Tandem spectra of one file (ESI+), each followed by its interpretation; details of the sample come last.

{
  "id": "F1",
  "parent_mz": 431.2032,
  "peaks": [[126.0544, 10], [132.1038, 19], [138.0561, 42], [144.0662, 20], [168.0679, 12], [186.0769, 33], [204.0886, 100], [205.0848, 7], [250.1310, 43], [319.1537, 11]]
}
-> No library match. Tentative formulas, best first: C19H31N2O9+ 0.13. RT 37 s.

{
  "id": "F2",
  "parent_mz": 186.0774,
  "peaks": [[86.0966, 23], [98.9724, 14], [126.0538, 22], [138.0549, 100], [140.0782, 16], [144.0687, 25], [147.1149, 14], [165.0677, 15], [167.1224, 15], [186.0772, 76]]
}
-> Tentative composition C8H12NO4+. Confidence 0.87. RT 44 s.
Peak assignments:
  m/z 86.0966 C5H12N+
  m/z 126.0538 C6H8NO2+
  m/z 138.0549 C7H8NO2+
  m/z 186.0772 C8H12NO4+ (precursor)

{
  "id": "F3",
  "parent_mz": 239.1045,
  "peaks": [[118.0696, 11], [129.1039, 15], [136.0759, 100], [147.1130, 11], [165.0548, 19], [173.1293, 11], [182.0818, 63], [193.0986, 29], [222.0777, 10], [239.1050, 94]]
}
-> [M+H]+ of C11H14N2O4; a weak lead is Gly-Tyr, NCC(=O)NC(Cc1ccc(O)cc1)C(=O)O or something close to it. Confidence 0.56. RT 44 s.
Peak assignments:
  m/z 136.0759 C8H10NO+
  m/z 165.0548 C9H9O3+
  m/z 182.0818 C9H12NO3+
  m/z 193.0986 C10H13N2O2+
  m/z 222.0777 C11H12NO4+
  m/z 239.1050 C11H15N2O4+ (precursor)
Structure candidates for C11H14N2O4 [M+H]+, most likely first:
  Gly-Tyr, NCC(=O)NC(Cc1ccc(O)cc1)C(=O)O 0.56
  not listed 0.44

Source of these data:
Sample origin: Mus musculus
Instrument: maXis
Preparation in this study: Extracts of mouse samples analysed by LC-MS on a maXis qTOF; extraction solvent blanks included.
Genotype: Rag1 knockout
Model: MUP-uPA
Study: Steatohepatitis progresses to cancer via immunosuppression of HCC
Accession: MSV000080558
